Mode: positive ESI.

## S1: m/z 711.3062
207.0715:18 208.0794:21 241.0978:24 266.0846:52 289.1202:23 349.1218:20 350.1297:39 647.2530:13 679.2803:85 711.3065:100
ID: Mass differences fit CH4O to 679.2803. It comes off at 8.7 min.

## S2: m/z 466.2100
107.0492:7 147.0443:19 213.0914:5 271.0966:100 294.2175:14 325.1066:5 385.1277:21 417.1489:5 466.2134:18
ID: Fragments with one fitting formula: 107.0492 C7H7O+. Tentative formulas, best first: C22H33N3O6P+, score 0.26. It comes off at 8.8 min.

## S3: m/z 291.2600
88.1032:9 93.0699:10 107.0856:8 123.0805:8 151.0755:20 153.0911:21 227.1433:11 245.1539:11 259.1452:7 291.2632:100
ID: No confident match or formula. It comes off at 8.7 min.

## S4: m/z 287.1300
129.0184:9[C5H5O4+] 144.0446:18 147.0442:100[C9H7O2+] 149.0599:28[C9H9O2+] 173.0599:9[C11H9O2+] 208.0886:21[C15H12O+•] 223.1121:95[C16H15O+] 225.1278:9[C16H17O+] 241.1225:19[C16H17O2+] 269.1175:8[C17H17O3+]
ID: Ion formula probably C17H19O4+. Confidence 0.80. It comes off at 8.8 min.

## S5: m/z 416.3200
84.0809:72[C5H10N+] 85.0842:19 129.1023:67 130.0864:17[C6H12NO2+] 130.1058:18 168.1380:15[C10H18NO+] 296.2411:13[C18H34NS+] 314.2518:36[C18H36NOS+] 332.2628:14[C18H38NO2S+] 416.3203:100[C23H46NO3S+ precursor]
ID: Ion formula probably C23H46NO3S+. Confidence 0.53. It comes off at 8.7 min.

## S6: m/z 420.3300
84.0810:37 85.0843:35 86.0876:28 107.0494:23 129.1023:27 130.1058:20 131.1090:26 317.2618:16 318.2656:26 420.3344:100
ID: Fragments with one fitting formula: 129.1023 C6H13N2O+, 107.0494 C7H7O+, 84.0810 C5H10N+. Commonly read as 84.0810 (lysine or pipecolate immonium), though other structures fit. It comes off at 8.8 min.

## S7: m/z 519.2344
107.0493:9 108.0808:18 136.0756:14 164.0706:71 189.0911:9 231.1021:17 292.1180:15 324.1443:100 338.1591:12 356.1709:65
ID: Fragments with one fitting formula: 136.0756 C8H10NO+, 108.0808 C7H10N+, 107.0493 C7H7O+. Tentative formulas, best first: C26H35N2O9+, score 0.45. It comes off at 8.7 min.

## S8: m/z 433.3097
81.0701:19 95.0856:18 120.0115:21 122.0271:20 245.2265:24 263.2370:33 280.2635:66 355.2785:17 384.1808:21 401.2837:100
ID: Mass differences fit CH4O to 401.2837. Fragments with one fitting formula: 95.0856 C7H11+, 81.0701 C6H9+. Tentative formulas, best first: C22H45N2O4S+, score 0.13. It comes off at 8.7 min.

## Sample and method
Source given for the study: environmental samples
Instrument: Q Exactive
Study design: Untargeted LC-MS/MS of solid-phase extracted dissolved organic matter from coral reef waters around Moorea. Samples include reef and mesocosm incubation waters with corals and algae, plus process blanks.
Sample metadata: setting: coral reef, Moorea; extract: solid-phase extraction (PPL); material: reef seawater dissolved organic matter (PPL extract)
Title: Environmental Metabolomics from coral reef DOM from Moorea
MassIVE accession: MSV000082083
